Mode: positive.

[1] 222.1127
LARGE [over 25%]:
120.081 [C8H10N+ phenylalanine immonium] 166.087 [C9H12NO2+ loss of C3H4O]
SMALL [up to 25%]:
86.099 121.085 176.076 176.108 [C11H14NO+ loss of CH2O2] 177.114 191.000 207.031
ID: [M+H]+ of C12H15NO3, probably 3-phenyl-2-(propanoylamino)propanoic acid, CCC(=O)NC(Cc1ccccc1)C(=O)O. Class: Carboxylic acids and derivatives. (p = 0.70). Observed at 2.8 min.
Candidates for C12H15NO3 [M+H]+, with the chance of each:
  3-phenyl-2-(propanoylamino)propanoic acid, CCC(=O)NC(Cc1ccccc1)C(=O)O 0.70
  something else 0.30

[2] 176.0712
LARGE [over 25%]:
130.065 [C9H8N+ loss of CH2O2]
SMALL [up to 25%]:
85.026 113.026 117.031 131.068 140.116 145.028 [C9H5O2+ loss of CH5N] 159.082 176.070 [C10H10NO2+ (precursor)]
ID: C10H10NO2+; most likely C10H9NO2 as [M+H]+. No structure assigned. A better scan would help confirm this. (p = 0.87). Observed at 2.8 min.

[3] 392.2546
LARGE [over 25%]:
86.096 [C5H12N+] 120.081 [C8H10N+] 199.181 [C11H23N2O+] 227.177 [C12H23N2O2+] 233.166 [C14H21N2O+] 279.172 [C15H23N2O3+]
SMALL [up to 25%]:
84.081 [C5H10N+] 87.099 156.081 [C11H10N+] 166.087 [C9H12NO2+] 199.144 [C10H19N2O2+] 200.184 228.177 234.169 261.160 [C15H21N2O2+] 262.166
ID: Tentatively Leu-Ile-Phe, CCC(C)C(NC(=O)C(N)CC(C)C)C(=O)NC(Cc1ccccc1)C(=O)O or a related isomer (C21H33N3O4, [M+H]+). Class: Polypeptides. (p = 0.52). Observed at 2.8 min.
Candidates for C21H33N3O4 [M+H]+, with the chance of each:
  Leu-Leu-Phe, CC(C)CC(N)C(=O)NC(CC(C)C)C(=O)NC(Cc1ccccc1)C(=O)O 0.14
  Ile-Leu-Phe, CCC(C)C(N)C(=O)NC(CC(C)C)C(=O)NC(Cc1ccccc1)C(=O)O 0.05
  Ile-Ile-Phe, CCC(C)C(N)C(=O)NC(C(=O)NC(Cc1ccccc1)C(=O)O)C(C)CC 0.04
  Leu-Ile-Phe, CCC(C)C(NC(=O)C(N)CC(C)C)C(=O)NC(Cc1ccccc1)C(=O)O 0.03
  something else 0.74

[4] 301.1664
LARGE [over 25%]:
156.081 [C11H10N+] 198.128 [C14H16N+] 240.151 [C15H18N3+ loss of CH3NO2] 257.177 [C15H21N4+ loss of CO2] 301.166 [C16H21N4O2+ (precursor)]
SMALL [up to 25%]:
97.075 [C5H9N2+] 112.087 [C5H10N3+] 114.102 [C5H12N3+] 128.062 144.081 [C10H10N+] 170.098 [C12H12N+] 181.076 [C12H9N2+] 199.131 215.155 [C14H19N2+ loss of C2H2N2O2] 223.123 [C15H15N2+ loss of CH6N2O2] 241.154 258.179
ID: Best ion formula, uncertain: C16H21N4O2+. (p = 0.58). Observed at 2.8 min.

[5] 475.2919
LARGE [over 25%]:
86.096 [C5H12N+] 120.080 [C8H10N+] 229.155 [C11H21N2O3+] 263.140 [C14H19N2O3+] 475.293 [C25H39N4O5+ (precursor)]
SMALL [up to 25%]:
84.081 [C5H10N+] 87.099 121.083 129.100 130.066 132.083 136.075 [C8H10NO+] 159.091 [C10H11N2+] 162.092 [C10H12NO+] 166.086 [C9H12NO2+] 169.132 183.148 201.125 [C9H17N2O3+] 205.100 211.143 213.160 [C11H21N2O2+] 217.135 [C13H17N2O+] 219.150 [C13H19N2O+] 229.118 [C10H17N2O4+] 230.154 [C15H20NO+] 231.170 [C11H23N2O3+] 245.128 [C14H17N2O2+] 245.184 247.146 264.142 283.150 [C22H19+] 310.212 [C16H28N3O3+] 326.207 [C16H28N3O4+] 362.203 376.224 [C20H30N3O4+ loss of C5H9NO] 473.276
ID: Best ion formula, uncertain: C25H39N4O5+. (p = 0.69). Observed at 2.8 min.

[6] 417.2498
LARGE [over 25%]:
86.096 [C5H12N+] 130.065 [C9H8N+] 132.080 [C9H10N+] 159.092 [C10H11N2+] 170.060 [C11H8NO+] 258.160 [C15H20N3O+] 286.156 [C16H20N3O2+]
SMALL [up to 25%]:
84.080 [C5H10N+] 115.057 117.056 118.063 120.080 [C8H10N+] 127.088 [C6H11N2O+] 129.101 131.067 133.083 142.063 143.081 [C6H11N2O2+] 143.117 144.080 145.076 [C9H9N2+] 166.085 170.117 [C9H16NO2+] 186.128 [C13H16N+] 187.088 188.068 196.112 [C14H14N+] 213.138 [C14H17N2+] 231.172 [C14H21N3+•] 241.134 [C15H17N2O+] 259.166 269.129 [C16H17N2O2+] 280.182 [C18H22N3+] 369.133 400.185 400.228
ID: Tentatively CCC(C)C(NC(=O)C(NC(=O)C(N)Cc1c[nH]c2ccccc12)C(C)C)C(=O)O or a related isomer (C22H32N4O4, [M+H]+). (p = 0.52). Observed at 2.8 min.
Candidates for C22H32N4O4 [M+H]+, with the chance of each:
  CCC(C)C(NC(=O)C(NC(=O)C(N)Cc1c[nH]c2ccccc12)C(C)C)C(=O)O 0.37
  CC(C)CC(NC(=O)C(NC(=O)C(N)Cc1c[nH]c2ccccc12)C(C)C)C(=O)O 0.17
  something else 0.46

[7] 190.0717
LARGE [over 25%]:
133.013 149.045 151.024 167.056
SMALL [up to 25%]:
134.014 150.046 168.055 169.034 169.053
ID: Reads as siloxane background ion. (p = 0.95). Observed at 2.7 min.

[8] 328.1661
LARGE [over 25%]:
84.079 120.082 [C8H10N+] 130.064 156.084 168.081 [C12H10N+] 188.072 215.082 [C12H11N2O2+] 300.172 [C17H22N3O2+ loss of CO]
SMALL [up to 25%]:
84.043 86.096 [C5H12N+] 115.086 [C5H11N2O+] 126.053 130.100 132.103 [C6H14NO2+] 142.063 143.071 [C7H11O3+] 144.082 [C10H10N+] 145.079 157.084 167.118 [C9H15N2O+] 169.077 [C11H9N2+] 184.129 185.107 [C12H13N2+] 194.120 196.086 [C12H10N3+] 199.108 [C9H15N2O3+] 217.100 224.096 [C14H12N2O+•] 230.107 [C13H14N2O2+•] 271.151 283.148 301.172 311.101 314.157 326.118 326.196
ID: Best ion formula, uncertain: C18H22N3O3+. (p = 0.60). Observed at 2.8 min.
Candidates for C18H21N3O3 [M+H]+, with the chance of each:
  CC1c2[nH]c3ccccc3c2CC2C(=O)N(CCCO)CC(=O)N21 0.18
  CC12C(=O)N(CCCO)CC(=O)N1CCc1c2[nH]c2ccccc12 0.05
  CC1(C)c2[nH]c3ccccc3c2CC2C(=O)N(CCO)CC(=O)N21 0.04
  something else 0.73

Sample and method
Source: Eggerthella lenta
MS platform: maXis
Preparation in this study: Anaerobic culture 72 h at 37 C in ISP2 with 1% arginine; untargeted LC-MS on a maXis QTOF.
Sample: setting: anaerobic, 37 C; method: maXis; medium: ISP2 with 1% arginine; strain: 1160AFAAUCSF; time: 72 h
Study: UCSF E lenta cultures of 30 isolates
Keywords: culture
MassIVE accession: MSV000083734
